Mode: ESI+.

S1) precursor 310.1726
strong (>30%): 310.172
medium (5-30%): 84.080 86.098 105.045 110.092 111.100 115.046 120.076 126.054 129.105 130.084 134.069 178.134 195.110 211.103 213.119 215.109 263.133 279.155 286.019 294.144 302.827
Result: Best ion formula, uncertain: C13H25N3NaO4+. This ion alone may not settle the call. Eluted at 2.1 min.

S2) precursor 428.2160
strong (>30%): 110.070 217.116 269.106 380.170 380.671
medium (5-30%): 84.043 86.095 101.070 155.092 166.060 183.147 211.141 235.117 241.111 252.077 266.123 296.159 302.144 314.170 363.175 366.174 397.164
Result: Low-mass fragments fit 101.070 C4H9N2O+, 86.095 C5H12N+. Possible markers: 86.095 (leucine or isoleucine immonium). Formula: undetermined. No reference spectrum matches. Eluted at 2.2 min.

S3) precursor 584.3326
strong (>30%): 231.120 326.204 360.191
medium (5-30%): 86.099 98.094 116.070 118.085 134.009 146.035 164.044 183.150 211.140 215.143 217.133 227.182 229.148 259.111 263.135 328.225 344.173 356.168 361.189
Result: Low-mass fragments fit 118.085 C5H12NO2+, 116.070 C5H10NO2+. Formula: undetermined. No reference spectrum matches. Eluted at 3.1 min.

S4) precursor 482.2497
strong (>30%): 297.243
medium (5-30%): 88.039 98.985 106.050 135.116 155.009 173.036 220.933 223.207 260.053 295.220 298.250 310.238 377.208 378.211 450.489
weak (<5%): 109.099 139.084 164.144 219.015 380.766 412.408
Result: Low-mass fragments fit 135.116 C10H15+, 88.039 C3H6NO2+. Ranked ion formulas (unconfirmed): C21H41NO9P+, score 0.21. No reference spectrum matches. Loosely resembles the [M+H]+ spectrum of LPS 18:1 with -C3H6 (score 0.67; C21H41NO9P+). Eluted at 4.0 min.

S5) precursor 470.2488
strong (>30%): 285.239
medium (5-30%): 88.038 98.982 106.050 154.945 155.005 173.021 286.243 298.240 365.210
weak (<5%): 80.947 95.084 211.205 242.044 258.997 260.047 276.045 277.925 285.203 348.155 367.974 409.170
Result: Tentatively the lipid LPS 14:0 (C20H40NO9P, [M+H]+). Eluted at 4.1 min.
Peak formulas, by exact mass: 285.239 C17H33O3+ | 211.205 C14H27O+ | 106.050 C3H8NO3+ | 95.084 C7H11+ | 88.038 C3H6NO2+

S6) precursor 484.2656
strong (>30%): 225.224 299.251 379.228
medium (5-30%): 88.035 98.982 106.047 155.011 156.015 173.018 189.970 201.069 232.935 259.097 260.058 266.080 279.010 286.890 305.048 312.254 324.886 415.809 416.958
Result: Best ion formula, uncertain: C21H43NO9P+. Eluted at 4.4 min.

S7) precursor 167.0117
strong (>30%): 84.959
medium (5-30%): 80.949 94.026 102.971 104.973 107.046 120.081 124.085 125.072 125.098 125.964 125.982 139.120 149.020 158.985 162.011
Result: Likely inorganic or metal-containing ion. Eluted at 6.3 min.

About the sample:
Species named by the depositors: Homo sapiens
Instrument: maXis
This injection: method: C18 reverse phase, positive ESI, maXis Impact HD; material: culture supernatant; strain: Selenomonas noxia F0398; extract: SPE, 100% methanol elution; setting: anaerobic; medium: tryptic soy broth
Project: HMP cultures full set
Tags: bacteria, cultures, gut
